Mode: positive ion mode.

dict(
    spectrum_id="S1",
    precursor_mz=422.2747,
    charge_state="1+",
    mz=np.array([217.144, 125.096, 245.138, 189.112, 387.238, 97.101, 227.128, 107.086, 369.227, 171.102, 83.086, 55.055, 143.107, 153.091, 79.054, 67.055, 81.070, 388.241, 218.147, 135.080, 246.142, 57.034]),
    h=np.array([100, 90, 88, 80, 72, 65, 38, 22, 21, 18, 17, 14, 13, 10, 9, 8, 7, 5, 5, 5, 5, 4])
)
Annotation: Precursor loses H2O + NH3 to 387.238. Ion formula probably C20H40NO8+. Eluted at 226 s.

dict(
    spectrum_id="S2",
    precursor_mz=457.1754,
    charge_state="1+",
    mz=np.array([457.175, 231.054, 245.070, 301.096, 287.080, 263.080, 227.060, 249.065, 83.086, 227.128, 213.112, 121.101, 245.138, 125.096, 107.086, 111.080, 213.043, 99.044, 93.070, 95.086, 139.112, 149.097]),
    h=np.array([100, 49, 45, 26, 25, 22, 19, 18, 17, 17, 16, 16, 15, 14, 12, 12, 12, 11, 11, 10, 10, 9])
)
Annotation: Ion formula probably C22H26ClN6O3+. This ion alone may not settle the call. Eluted at 228 s.

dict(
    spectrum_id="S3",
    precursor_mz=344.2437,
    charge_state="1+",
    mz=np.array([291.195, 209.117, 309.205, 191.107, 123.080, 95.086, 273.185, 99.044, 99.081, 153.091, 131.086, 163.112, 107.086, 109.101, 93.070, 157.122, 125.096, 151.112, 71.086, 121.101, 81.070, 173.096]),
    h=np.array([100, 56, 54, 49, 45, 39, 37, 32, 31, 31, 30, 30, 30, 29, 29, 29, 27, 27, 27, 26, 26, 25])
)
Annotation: Ion C18H34NO5+, likely [M+NH4]+ of C18H30O5; structure open. Eluted at 228 s.

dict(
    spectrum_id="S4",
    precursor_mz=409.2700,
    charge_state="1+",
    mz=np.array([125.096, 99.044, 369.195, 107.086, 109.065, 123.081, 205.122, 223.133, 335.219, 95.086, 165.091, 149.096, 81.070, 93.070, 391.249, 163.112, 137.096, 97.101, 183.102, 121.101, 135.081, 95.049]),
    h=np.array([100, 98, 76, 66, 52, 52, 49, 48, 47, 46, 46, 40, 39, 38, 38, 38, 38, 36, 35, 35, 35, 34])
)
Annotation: By mass alone: 163.112 C11H15O+, 135.081 C9H11O+, 107.086 C8H11+, 97.101 C7H13+, 95.086 C7H11+, 93.070 C7H9+, 81.070 C6H9+. Eluted at 228 s.

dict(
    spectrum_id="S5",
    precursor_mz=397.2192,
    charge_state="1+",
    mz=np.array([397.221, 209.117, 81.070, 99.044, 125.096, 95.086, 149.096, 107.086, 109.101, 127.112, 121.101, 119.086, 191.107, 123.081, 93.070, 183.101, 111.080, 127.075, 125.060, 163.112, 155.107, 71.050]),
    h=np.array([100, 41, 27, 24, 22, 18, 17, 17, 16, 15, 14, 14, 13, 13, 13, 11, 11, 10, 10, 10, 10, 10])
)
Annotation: Ion formula probably C19H34NaO7+. This ion alone may not settle the call. Eluted at 229 s.

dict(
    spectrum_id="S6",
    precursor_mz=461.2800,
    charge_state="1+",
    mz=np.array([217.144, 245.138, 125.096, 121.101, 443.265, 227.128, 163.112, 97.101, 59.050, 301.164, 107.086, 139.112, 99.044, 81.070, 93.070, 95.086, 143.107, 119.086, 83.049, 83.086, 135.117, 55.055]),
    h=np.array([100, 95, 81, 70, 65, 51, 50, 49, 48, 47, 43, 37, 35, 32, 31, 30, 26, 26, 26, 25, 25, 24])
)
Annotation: By mass alone: 119.086 C9H11+, 107.086 C8H11+, 97.101 C7H13+, 95.086 C7H11+, 93.070 C7H9+, 83.049 C5H7O+, 81.070 C6H9+, 59.050 C3H7O+. Eluted at 229 s.

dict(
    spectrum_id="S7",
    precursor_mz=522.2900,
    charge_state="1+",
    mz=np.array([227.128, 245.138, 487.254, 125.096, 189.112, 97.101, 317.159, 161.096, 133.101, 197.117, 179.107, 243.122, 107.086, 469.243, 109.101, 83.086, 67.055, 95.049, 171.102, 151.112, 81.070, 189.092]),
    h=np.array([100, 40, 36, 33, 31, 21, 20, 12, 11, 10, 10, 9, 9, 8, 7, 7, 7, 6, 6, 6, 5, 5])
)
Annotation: Precursor loses H2O + NH3 to 487.254. Ion formula probably C24H44NO11+. Eluted at 230 s.

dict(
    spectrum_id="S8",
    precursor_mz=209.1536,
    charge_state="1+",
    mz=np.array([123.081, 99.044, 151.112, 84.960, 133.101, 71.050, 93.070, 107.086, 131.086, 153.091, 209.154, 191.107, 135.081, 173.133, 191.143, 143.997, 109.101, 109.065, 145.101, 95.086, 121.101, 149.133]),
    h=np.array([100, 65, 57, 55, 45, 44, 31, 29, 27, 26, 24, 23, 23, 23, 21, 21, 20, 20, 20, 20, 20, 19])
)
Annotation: Precursor loses H2O to 191.143, 2 H2O to 173.133, C4H8 to 153.091, C2H4O2 to 149.133. Ion C13H21O2+, likely [M+H]+ of C13H20O2; structure open. Eluted at 230 s.
Chance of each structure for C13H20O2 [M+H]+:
11% CC(=O)C=CC12OC1(C)CCCC2(C)C
9% 3,5,5-trimethyl-4-(3-oxobutyl)cyclohex-2-en-1-one, CC(=O)CCC1C(C)=CC(=O)CC1(C)C
80% something else

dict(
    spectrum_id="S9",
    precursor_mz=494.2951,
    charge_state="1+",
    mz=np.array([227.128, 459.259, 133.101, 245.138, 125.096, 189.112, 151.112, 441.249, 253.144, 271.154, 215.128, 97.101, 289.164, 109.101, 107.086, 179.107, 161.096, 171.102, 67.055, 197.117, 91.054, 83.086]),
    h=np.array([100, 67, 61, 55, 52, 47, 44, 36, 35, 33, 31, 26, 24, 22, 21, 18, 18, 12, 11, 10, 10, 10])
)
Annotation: Precursor loses H2O + NH3 to 459.259. Ion formula probably C23H44NO10+. Eluted at 230 s.

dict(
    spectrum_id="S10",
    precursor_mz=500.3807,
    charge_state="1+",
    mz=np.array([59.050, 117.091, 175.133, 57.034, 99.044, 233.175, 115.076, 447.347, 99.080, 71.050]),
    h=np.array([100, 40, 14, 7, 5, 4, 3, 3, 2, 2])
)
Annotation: [M+NH4]+ of C24H50O9, probably PPG (8), CC(O)COC(C)COC(C)COC(C)COC(C)COC(C)COC(C)COC(C)CO. Likely class: Organooxygen compounds. Eluted at 231 s.
Chance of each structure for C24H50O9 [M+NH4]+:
72% PPG (8), CC(O)COC(C)COC(C)COC(C)COC(C)COC(C)COC(C)COC(C)CO
6% CC(O)COC(C)COC(C)COC(C)COCC(C)OCC(C)OCC(C)OCC(C)O
22% something else

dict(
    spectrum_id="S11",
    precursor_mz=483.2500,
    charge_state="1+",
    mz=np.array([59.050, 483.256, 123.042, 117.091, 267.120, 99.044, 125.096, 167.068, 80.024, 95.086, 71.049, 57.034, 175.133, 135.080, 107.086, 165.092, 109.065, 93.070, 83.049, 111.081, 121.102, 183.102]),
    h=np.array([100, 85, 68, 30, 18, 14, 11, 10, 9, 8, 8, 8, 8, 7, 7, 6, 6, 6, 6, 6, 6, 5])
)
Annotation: By mass alone: 165.092 C10H13O2+, 109.065 C7H9O+, 107.086 C8H11+, 95.086 C7H11+, 80.024 C3H2N3+, 71.049 C4H7O+, 59.050 C3H7O+, 57.034 C3H5O+. Ranked ion formulas (unconfirmed): C23H41NaO7P+ 0.10. Eluted at 231 s.

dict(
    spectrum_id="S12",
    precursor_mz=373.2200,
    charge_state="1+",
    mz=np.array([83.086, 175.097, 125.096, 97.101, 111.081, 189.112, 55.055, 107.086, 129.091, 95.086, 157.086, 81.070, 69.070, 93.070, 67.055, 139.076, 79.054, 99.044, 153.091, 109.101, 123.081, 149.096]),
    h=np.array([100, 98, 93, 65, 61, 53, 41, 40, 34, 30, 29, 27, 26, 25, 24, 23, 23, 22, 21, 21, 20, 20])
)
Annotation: Ion formula probably C19H33O7+. A better scan would help confirm this. Eluted at 232 s.

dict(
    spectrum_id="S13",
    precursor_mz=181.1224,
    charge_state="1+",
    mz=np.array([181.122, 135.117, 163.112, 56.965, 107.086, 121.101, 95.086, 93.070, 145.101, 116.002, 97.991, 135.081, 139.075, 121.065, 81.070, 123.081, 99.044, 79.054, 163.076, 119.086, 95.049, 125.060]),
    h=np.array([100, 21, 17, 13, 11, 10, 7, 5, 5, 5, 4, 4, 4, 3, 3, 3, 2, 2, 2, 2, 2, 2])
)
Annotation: Precursor loses H2O to 163.112, 2 H2O to 145.101, CH2O2 to 135.117, C2H6O to 135.081. [M+H]+ of C11H16O2, probably Dihydroactinidiolide, CC1(C)CCCC2(C)OC(=O)C=C12. Likely class: Benzofurans. Eluted at 232 s.
Chance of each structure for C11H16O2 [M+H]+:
81% Dihydroactinidiolide, CC1(C)CCCC2(C)OC(=O)C=C12
19% something else

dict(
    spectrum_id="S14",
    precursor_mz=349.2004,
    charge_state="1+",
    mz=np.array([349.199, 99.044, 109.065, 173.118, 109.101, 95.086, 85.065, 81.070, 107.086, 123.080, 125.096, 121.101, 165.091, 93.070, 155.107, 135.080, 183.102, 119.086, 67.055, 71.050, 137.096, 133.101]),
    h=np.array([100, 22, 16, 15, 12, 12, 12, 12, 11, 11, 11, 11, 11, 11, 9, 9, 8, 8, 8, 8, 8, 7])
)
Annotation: Composition C20H29O5+; not identified further. A better scan would help confirm this. Eluted at 232 s.

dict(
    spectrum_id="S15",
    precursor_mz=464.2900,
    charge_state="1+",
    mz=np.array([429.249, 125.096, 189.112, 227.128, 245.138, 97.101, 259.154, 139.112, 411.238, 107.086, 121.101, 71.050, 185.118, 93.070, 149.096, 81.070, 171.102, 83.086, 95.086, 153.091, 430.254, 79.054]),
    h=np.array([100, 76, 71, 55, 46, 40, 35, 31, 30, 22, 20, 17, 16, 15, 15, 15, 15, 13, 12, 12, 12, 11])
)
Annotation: By mass alone: 171.102 C9H15O3+, 149.096 C10H13O+, 107.086 C8H11+, 97.101 C7H13+, 93.070 C7H9+, 83.086 C6H11+, 81.070 C6H9+, 71.050 C4H7O+. Eluted at 233 s.

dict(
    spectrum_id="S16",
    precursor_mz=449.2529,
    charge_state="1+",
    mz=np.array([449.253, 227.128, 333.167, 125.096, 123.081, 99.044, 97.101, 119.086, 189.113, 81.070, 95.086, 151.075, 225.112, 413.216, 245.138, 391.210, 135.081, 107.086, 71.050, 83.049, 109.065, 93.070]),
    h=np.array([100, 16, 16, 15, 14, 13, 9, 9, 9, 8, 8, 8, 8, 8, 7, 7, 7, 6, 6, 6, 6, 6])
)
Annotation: Likely Androsterone glucuronide, CC12CCC3C(CCC4CC(OC5OC(C(=O)O)C(O)C(O)C5O)CCC43C)C1CCC2=O or a close isomer (C25H38O8, [M+H-H2O]+). A better scan would help confirm this. Eluted at 234 s.
Chance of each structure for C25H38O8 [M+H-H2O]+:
47% Androsterone glucuronide, CC12CCC3C(CCC4CC(OC5OC(C(=O)O)C(O)C(O)C5O)CCC43C)C1CCC2=O
4% CC12CCC3C(CCC4CC(OC(=O)C(O)C(O)C(O)C(O)C=O)CCC43C)C1CCC2=O
4% 5alpha-dihydrotestosterone 17-O-(beta-glucuronate), CC12CCC(=O)CC1CCC1C2CCC2(C)C(OC3OC(C(=O)O)C(O)C(O)C3O)CCC12
45% something else

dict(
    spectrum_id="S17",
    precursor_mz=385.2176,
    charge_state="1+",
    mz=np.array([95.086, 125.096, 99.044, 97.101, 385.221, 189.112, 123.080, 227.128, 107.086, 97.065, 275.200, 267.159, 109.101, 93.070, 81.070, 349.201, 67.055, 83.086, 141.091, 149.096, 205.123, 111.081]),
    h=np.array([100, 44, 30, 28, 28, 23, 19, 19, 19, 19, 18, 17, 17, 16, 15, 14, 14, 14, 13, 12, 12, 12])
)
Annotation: By mass alone: 109.101 C8H13+, 107.086 C8H11+, 97.101 C7H13+, 95.086 C7H11+, 93.070 C7H9+, 83.086 C6H11+, 81.070 C6H9+, 67.055 C5H7+. Eluted at 234 s.

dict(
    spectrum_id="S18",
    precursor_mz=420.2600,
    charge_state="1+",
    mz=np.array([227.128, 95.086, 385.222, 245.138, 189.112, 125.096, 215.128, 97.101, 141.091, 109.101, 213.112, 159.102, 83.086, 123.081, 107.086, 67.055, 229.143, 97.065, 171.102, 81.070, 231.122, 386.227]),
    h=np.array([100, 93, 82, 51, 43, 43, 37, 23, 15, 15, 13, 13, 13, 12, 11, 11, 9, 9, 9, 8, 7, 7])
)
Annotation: Precursor loses H2O + NH3 to 385.222. Ion formula probably C20H38NO8+. Eluted at 235 s.

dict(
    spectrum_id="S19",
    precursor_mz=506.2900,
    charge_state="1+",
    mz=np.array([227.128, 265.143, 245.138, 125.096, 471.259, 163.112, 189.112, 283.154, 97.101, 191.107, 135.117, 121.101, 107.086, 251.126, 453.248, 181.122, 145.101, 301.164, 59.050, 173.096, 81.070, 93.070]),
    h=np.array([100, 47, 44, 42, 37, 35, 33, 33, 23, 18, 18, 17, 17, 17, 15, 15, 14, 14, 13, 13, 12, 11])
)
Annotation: By mass alone: 163.112 C11H15O+, 145.101 C11H13+, 135.117 C10H15+, 107.086 C8H11+, 97.101 C7H13+, 93.070 C7H9+, 81.070 C6H9+, 59.050 C3H7O+. Eluted at 235 s.

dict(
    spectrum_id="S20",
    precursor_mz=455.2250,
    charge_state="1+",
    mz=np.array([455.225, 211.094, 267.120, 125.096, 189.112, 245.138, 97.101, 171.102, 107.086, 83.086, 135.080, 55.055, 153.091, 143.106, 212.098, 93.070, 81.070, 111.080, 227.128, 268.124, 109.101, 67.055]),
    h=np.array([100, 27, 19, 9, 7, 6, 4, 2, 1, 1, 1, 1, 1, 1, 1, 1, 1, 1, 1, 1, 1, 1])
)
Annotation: Ion formula probably C21H36NaO9+. Eluted at 235 s.

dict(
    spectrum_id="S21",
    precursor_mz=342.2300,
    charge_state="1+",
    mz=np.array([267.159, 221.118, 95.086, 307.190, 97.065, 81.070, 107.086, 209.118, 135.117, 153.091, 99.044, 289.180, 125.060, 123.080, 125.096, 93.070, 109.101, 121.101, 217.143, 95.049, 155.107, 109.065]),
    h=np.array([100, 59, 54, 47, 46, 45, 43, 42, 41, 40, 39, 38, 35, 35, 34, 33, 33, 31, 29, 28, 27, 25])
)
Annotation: By mass alone: 135.117 C10H15+, 109.101 C8H13+, 107.086 C8H11+, 97.065 C6H9O+, 95.086 C7H11+, 93.070 C7H9+, 81.070 C6H9+. Eluted at 236 s.

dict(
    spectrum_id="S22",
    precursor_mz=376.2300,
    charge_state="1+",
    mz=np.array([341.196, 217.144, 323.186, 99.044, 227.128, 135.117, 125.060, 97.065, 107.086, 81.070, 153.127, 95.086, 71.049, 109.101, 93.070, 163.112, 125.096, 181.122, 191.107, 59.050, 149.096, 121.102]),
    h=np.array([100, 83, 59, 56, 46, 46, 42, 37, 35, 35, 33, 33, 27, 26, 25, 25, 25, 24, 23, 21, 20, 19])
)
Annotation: By mass alone: 135.117 C10H15+, 109.101 C8H13+, 107.086 C8H11+, 99.044 C5H7O2+, 97.065 C6H9O+, 95.086 C7H11+, 81.070 C6H9+, 71.049 C4H7O+. Eluted at 237 s.

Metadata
Sample origin: Homo sapiens
Acquired on: Q Exactive
Clinical group: healthy
Extract: ethanol-water (9:1)
Material: oral cavity
Method: C18 positive ESI, Q Exactive
Study: Amerindians UrbanizationGradient
Repository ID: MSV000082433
